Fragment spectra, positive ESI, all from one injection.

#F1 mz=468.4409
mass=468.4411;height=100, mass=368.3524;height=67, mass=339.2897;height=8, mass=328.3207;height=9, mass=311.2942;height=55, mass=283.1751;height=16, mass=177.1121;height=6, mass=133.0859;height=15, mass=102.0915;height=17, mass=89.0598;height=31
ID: Tentatively CCCCCCCCCCCCCCCCCC(=O)OCCN1C(C)(C)CC(O)CC1(C)C or a related isomer (C29H57NO3, [M+H]+). It comes off at 5.4 min.
Structure candidates for C29H57NO3 [M+H]+, most likely first: CCCCCCCCCCCCCCCCCC(=O)OCCN1C(C)(C)CC(O)CC1(C)C 0.66; none of these 0.34
Peaks: 102.0915: C5H12NO+; 311.2942: C20H39O2+; 328.3207: C20H42NO2+; 339.2897: C21H39O3+; 368.3524: C23H46NO2+; 468.4411: C29H58NO3+ (precursor)

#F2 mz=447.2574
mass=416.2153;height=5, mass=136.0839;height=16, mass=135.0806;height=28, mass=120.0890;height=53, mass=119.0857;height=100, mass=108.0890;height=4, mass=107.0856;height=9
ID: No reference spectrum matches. No confident formula. Fragments with one fitting formula: 135.0806 C9H11O+, 119.0857 C9H11+, 107.0856 C8H11+. It comes off at 4.8 min.

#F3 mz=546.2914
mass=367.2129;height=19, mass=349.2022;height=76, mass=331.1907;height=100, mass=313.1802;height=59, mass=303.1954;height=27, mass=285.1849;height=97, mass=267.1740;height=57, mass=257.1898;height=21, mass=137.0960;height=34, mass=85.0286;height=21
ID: Ion C26H44NO11+, likely [M+NH4]+ of C26H40O11; structure open. It comes off at 2.7 min.
Peaks: 85.0286: C4H5O2+; 137.0960: C9H13O+; 257.1898: C18H25O+; 267.1740: C19H23O+; 285.1849: C19H25O2+; 303.1954: C19H27O3+; 349.2022: C20H29O5+; 367.2129: C20H31O6+

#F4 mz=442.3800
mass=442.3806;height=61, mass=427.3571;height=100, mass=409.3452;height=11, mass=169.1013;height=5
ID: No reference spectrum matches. Candidate ion formulas, none certain: C28H48N3O+ (score 0.79, explains 79%). Top candidate: [M+H]+ of C28H47N3O. It comes off at 5.8 min.

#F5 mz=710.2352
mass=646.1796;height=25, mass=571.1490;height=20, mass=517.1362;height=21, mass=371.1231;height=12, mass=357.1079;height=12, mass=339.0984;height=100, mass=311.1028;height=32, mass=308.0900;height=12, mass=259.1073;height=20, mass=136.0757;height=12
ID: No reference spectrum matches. Candidate ion formulas, none certain: C36H37N3NaO11+ (score 0.21, explains 93%). Fragments with one fitting formula: 136.0757 C8H10NO+. It comes off at 2.5 min.

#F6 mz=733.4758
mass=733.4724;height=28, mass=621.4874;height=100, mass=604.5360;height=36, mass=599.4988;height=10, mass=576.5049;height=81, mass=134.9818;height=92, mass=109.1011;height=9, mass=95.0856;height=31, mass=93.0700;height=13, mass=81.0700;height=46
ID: Ion formula probably C40H71NaO8P+. It comes off at 7.4 min.
Peaks: 81.0700: C6H9+; 93.0700: C7H9+; 95.0856: C7H11+; 109.1011: C8H13+; 134.9818: CH5NaO4P+; 733.4724: C40H71NaO8P+ (precursor)

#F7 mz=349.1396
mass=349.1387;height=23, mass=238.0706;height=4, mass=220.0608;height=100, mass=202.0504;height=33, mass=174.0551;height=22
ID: Ion C17H21N2O6+, likely [M+H]+ of C17H20N2O6; structure open. It comes off at 2.3 min.
Peaks: 174.0551: C10H8NO2+; 202.0504: C11H8NO3+; 220.0608: C11H10NO4+; 238.0706: C11H12NO5+; 349.1387: C17H21N2O6+ (precursor)

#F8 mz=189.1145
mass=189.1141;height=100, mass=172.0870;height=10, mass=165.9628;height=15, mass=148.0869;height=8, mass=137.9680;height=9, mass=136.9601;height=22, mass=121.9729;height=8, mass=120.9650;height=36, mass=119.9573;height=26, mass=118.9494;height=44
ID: Likely inorganic or metal-containing ion. It comes off at 7.7 min.

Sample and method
Organism or sample type: Cucumis melo
MS platform: q-exactive
Treatment: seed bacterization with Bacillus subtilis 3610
Time: 45 days plant
Material: stem
Project: Bacterized plants 2 - control and 3610
Keywords: Bacillus, melon
